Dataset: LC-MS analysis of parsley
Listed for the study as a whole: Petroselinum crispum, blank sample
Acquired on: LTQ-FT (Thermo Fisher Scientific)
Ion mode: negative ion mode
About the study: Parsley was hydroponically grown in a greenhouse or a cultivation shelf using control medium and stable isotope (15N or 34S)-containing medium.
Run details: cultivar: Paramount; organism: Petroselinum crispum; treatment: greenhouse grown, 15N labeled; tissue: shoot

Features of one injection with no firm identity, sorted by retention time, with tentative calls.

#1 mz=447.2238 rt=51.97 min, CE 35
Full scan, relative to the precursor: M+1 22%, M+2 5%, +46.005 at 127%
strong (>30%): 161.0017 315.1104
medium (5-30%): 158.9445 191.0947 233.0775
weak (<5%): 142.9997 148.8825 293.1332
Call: Tentative composition C21H35O10-. This ion alone may not settle the call.

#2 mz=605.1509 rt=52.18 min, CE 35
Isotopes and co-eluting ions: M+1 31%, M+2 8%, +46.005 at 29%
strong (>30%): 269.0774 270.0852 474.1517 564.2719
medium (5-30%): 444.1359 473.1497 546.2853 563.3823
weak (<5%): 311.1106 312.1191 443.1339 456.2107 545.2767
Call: Tentative composition C28H29O15-. This ion alone may not settle the call. Some main peaks are unassigned, so the spectrum may be mixed.

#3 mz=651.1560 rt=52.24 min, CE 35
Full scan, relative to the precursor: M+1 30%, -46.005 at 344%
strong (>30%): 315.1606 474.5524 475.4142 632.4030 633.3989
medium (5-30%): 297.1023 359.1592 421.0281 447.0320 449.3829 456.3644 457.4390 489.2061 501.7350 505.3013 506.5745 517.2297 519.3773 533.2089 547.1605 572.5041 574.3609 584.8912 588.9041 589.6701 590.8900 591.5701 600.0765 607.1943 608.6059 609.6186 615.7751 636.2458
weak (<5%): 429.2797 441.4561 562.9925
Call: Tentative composition C29H31O17-. Some main peaks are unassigned, so the spectrum may be mixed.
